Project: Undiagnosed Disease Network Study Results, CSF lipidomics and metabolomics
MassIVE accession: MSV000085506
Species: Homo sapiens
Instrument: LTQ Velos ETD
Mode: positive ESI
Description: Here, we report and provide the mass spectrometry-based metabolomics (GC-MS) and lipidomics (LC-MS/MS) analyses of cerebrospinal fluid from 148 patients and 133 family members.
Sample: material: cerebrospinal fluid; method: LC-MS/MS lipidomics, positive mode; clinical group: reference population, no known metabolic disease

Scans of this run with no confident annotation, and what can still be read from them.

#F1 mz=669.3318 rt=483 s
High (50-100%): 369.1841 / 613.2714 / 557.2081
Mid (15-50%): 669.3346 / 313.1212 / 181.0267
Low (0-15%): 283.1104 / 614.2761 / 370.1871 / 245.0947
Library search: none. Formula candidates: C41H46N2NaO5+ (score 0.16, explains 97%). Neutral losses: C4H8 to 613.2714.

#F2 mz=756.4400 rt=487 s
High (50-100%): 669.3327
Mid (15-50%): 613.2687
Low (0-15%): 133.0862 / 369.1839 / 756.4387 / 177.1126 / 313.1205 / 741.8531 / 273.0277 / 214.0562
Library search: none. Formula candidates: C35H66NO16+ (score 0.41, explains 63%). Small ions: 133.0862 C6H13O3+.

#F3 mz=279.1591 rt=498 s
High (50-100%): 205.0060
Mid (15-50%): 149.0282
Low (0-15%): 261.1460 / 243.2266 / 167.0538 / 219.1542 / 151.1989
The ion is C16H23O4+. A better scan would help confirm this. Much of the strong signal is not assigned to this ion.

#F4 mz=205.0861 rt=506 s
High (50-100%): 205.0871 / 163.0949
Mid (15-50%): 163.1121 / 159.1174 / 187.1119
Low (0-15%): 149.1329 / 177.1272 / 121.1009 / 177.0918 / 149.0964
Tentative composition C12H13O3+. A better scan would help confirm this.

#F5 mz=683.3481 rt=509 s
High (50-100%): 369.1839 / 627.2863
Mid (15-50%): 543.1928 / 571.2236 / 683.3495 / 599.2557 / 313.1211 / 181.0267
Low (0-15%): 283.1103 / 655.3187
Tentative composition C35H57O9P2+. This ion alone may not settle the call. Confidence 0.73.
Fragment ions: 181.0267 = C5H10O5P+; 283.1103 = C14H20O4P+; 313.1211 = C15H22O5P+; 543.1928 = C25H37O9P2+; 571.2236 = C27H41O9P2+; 599.2557 = C29H45O9P2+; 627.2863 = C31H49O9P2+; 655.3187 = C33H53O9P2+; 683.3495 = C35H57O9P2+ precursor

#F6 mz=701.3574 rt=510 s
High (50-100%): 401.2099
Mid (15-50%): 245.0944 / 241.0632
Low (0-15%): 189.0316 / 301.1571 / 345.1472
Tentative composition C35H59O10P2+. Confidence 0.75.
Fragment ions: 189.0316 = C7H10O4P+; 241.0632 = C11H14O4P+; 245.0944 = C11H18O4P+; 401.2099 = C20H34O6P+

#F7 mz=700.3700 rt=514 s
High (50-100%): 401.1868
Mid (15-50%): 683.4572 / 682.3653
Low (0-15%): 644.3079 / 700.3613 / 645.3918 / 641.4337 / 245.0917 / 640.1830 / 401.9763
Tentative composition C39H50N5O7+. A better scan would help confirm this. Confidence 0.79.
Fragment ions: 245.0917 = C13H13N2O3+; 401.1868 = C25H25N2O3+; 644.3079 = C35H42N5O7+

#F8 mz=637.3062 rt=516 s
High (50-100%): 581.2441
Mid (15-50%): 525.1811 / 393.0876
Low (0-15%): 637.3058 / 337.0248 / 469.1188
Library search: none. Formula candidates: C27H50NaO15+ (score 0.37, explains 100%). Neutral losses: C4H8 to 581.2441.

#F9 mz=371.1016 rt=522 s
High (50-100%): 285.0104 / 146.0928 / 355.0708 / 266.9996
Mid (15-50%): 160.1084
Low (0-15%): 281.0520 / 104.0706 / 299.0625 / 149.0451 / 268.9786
Likely siloxane background ion. Confidence 0.95.

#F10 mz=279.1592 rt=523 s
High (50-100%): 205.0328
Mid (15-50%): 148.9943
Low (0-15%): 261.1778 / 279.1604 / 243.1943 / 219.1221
Tentative composition C16H23O4+. A better scan would help confirm this. Much of the strong signal is not assigned to this ion.

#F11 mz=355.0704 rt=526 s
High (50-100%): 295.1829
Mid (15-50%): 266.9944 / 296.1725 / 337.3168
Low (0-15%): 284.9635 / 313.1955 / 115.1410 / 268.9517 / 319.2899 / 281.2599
Likely siloxane background ion. A better scan would help confirm this. Confidence 0.93.

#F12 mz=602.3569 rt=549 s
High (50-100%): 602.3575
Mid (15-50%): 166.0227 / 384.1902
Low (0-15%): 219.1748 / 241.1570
[M+Na]+ of C34H49N3O5, probably Cn1c(=O)n(Cc2cc(C(C)(C)C)c(O)c(C(C)(C)C)c2)c(=O)n(Cc2cc(C(C)(C)C)c(O)c(C(C)(C)C)c2)c1=O. Class: Benzene and substituted derivatives. Confidence 0.77.
Possible structures for C34H49N3O5 [M+Na]+ (probability): Cn1c(=O)n(Cc2cc(C(C)(C)C)c(O)c(C(C)(C)C)c2)c(=O)n(Cc2cc(C(C)(C)C)c(O)c(C(C)(C)C)c2)c1=O 0.77; something else 0.23
Fragment ions: 166.0227 = C4H5N3NaO3+; 219.1748 = C15H23O+; 241.1570 = C15H22NaO+; 384.1902 = C19H27N3NaO4+; 602.3575 = C34H49N3NaO5+ precursor

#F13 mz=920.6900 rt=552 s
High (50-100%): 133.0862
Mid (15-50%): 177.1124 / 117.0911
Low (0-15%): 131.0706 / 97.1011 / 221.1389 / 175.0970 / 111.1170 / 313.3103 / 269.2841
C46H98NO16+; most likely C46H94O16 as [M+NH4]+. No structure assigned. Confidence 0.81.
Possible structures for C46H94O16 [M+NH4]+ (probability): CCCCCCCCCCCCCCCCOCCOCCOCCOCCOCCOCCOCCOCCOCCOCCOCCOCCOCCOCCOCCO 0.45; something else 0.55
Fragment ions: 97.1011 = C7H13+; 111.1170 = C8H15+; 117.0911 = C6H13O2+; 131.0706 = C6H11O3+; 133.0862 = C6H13O3+; 175.0970 = C8H15O4+; 177.1124 = C8H17O4+; 221.1389 = C10H21O5+; 313.3103 = C20H41O2+

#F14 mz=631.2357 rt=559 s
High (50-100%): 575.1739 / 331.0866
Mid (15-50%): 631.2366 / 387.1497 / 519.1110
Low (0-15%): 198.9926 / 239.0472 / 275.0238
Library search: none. Formula candidates: C36H41O6P2+ (score 0.10, explains 100%). Neutral losses: C4H8 to 575.1739.

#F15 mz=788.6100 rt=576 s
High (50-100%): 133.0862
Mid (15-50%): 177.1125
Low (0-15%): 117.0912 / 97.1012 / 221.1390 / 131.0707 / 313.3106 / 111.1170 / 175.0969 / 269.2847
Tentatively CCCCCCCCCCCCCCCCOCCOCCOCCOCCOCCOCCOCCOCCOCCOCCOCCOCCO or a related isomer (C40H82O13, [M+NH4]+). Confidence 0.58.
Possible structures for C40H82O13 [M+NH4]+ (probability): CCCCCCCCCCCCCCCCOCCOCCOCCOCCOCCOCCOCCOCCOCCOCCOCCOCCO 0.58; CCCCCCCCC(CCCCCC)COCCOCCOCCOCCOCCOCCOCCOCCOCCOCCOCCOCCO 0.04; something else 0.38
Fragment ions: 97.1012 = C7H13+; 111.1170 = C8H15+; 117.0912 = C6H13O2+; 131.0707 = C6H11O3+; 133.0862 = C6H13O3+; 175.0969 = C8H15O4+; 177.1125 = C8H17O4+; 221.1390 = C10H21O5+; 313.3106 = C20H41O2+

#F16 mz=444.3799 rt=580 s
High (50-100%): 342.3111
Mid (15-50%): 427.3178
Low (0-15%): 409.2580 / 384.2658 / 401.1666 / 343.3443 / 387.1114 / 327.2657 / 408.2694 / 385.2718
Tentative composition C24H50N3O4+. A better scan would help confirm this. Confidence 0.69.
Fragment ions: 342.3111 = C19H40N3O2+

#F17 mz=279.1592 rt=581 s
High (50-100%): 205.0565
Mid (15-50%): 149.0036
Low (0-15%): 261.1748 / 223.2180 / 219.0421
The ion is C16H23O4+. A better scan would help confirm this. Much of the strong signal is not assigned to this ion.

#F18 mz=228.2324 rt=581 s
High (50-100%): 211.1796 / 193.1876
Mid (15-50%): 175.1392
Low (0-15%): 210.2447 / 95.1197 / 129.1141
Tentative composition C14H30NO+. A better scan would help confirm this. Much of the strong signal is not assigned to this ion.

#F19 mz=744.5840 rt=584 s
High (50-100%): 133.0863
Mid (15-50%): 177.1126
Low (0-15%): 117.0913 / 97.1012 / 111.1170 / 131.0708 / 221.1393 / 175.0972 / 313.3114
Tentatively CCCCCCCCCCCCCCCCOCCOCCOCCOCCOCCOCCOCCOCCOCCOCCOCCO or a related isomer (C38H78O12, [M+NH4]+). Class: Organooxygen compounds. Confidence 0.62.
Possible structures for C38H78O12 [M+NH4]+ (probability): CCCCCCCCCCCCCCCCOCCOCCOCCOCCOCCOCCOCCOCCOCCOCCOCCO 0.62; something else 0.38
Fragment ions: 97.1012 = C7H13+; 111.1170 = C8H15+; 117.0913 = C6H13O2+; 131.0708 = C6H11O3+; 133.0863 = C6H13O3+; 177.1126 = C8H17O4+

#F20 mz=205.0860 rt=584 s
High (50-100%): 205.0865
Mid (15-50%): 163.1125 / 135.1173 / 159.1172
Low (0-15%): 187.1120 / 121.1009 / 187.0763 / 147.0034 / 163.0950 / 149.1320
Tentative composition C12H13O3+. A better scan would help confirm this.

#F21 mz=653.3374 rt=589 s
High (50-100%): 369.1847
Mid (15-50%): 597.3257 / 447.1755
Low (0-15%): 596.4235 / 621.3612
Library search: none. Formula candidates: C43H45N2O4+ (score 0.20, explains 78%).

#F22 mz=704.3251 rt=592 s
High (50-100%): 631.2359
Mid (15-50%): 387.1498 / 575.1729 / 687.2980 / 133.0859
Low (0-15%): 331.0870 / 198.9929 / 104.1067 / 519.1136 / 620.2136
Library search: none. Formula candidates: C34H51NNaO13+ (score 0.28, explains 72%). Neutral losses: NH3 to 687.2980. Small ions: 104.1067 C5H14NO+.

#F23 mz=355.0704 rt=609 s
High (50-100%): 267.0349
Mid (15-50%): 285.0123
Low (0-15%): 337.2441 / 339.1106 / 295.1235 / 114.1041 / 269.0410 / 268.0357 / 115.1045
Likely siloxane background ion. A better scan would help confirm this. Confidence 0.93.

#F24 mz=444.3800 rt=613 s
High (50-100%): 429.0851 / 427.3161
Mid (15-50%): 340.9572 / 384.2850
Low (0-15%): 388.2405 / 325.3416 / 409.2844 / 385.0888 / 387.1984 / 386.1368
Likely siloxane background ion. A better scan would help confirm this. Confidence 0.93.

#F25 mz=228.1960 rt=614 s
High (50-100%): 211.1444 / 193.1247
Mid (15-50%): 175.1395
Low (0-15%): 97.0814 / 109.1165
Tentative composition C13H26NO2+. A better scan would help confirm this. Much of the strong signal is not assigned to this ion.

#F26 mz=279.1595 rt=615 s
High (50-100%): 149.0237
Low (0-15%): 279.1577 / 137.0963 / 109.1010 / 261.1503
Tentatively Dibutyl phthalate, CCCCOC(=O)c1ccccc1C(=O)OCCCC or a related isomer (C16H22O4, [M+H]+). Class: Benzene and substituted derivatives. Confidence 0.51.
Possible structures for C16H22O4 [M+H]+ (probability): Dibutyl phthalate, CCCCOC(=O)c1ccccc1C(=O)OCCCC 0.51; Diisobutyl phthalate, CC(C)COC(=O)c1ccccc1C(=O)OCC(C)C 0.07; MEHP, CCCCC(CC)COC(=O)c1ccccc1C(=O)O 0.05; something else 0.37
Fragment ions: 149.0237 = C8H5O3+; 279.1577 = C16H23O4+ precursor

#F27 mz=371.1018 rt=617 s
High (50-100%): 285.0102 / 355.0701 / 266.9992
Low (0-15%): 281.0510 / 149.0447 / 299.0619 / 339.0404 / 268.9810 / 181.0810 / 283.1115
Likely siloxane background ion. A better scan would help confirm this. Confidence 0.93.

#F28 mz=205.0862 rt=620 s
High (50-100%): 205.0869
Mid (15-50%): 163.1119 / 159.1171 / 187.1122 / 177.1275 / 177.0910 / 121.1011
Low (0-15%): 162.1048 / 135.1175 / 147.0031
Tentative composition C12H13O3+. A better scan would help confirm this.

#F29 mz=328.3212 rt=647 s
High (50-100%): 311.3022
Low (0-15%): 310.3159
The ion is C20H42NO2+. Much of the strong signal is not assigned to this ion.

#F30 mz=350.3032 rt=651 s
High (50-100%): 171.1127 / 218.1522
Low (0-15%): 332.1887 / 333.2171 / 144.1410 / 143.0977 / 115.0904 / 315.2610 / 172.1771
Tentative composition C20H41NNaO2+. This ion alone may not settle the call.

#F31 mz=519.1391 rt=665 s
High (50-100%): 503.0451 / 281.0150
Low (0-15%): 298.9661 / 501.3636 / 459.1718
Likely siloxane background ion. A better scan would help confirm this. Confidence 0.93.

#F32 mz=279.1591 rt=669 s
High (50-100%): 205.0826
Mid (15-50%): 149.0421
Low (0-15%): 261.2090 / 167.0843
Tentative composition C16H23O4+. A better scan would help confirm this. Much of the strong signal is not assigned to this ion.

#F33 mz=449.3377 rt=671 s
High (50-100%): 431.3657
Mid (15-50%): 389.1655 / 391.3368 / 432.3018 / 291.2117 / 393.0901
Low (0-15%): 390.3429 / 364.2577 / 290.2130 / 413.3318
Tentative composition C26H45N2O4+. A better scan would help confirm this.

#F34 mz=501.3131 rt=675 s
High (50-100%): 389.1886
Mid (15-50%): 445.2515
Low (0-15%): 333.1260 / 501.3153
C30H46O4P+; most likely C30H45O4P as [M+H]+. No structure assigned. Confidence 0.78.
Possible structures for C30H45O4P [M+H]+ (probability): CC1c2cc(C(C)(C)C)cc(C(C)(C)C)c2OP(=O)(O)Oc2c1cc(C(C)(C)C)cc2C(C)(C)C 0.22; Cc1c(C(C)(C)C)cc(C(C)(C)C)c2c1-c1c(C)c(C(C)(C)C)cc(C(C)(C)C)c1OP(=O)(O)O2 0.06; CC(C)(C)c1cc2c(c(C(C)(C)C)c1)OP(=O)(O)Oc1c(cc(C(C)(C)C)cc1C(C)(C)C)CC2 0.04; something else 0.68
Fragment ions: 333.1260 = C18H22O4P+; 389.1886 = C22H30O4P+; 445.2515 = C26H38O4P+; 501.3153 = C30H46O4P+ precursor
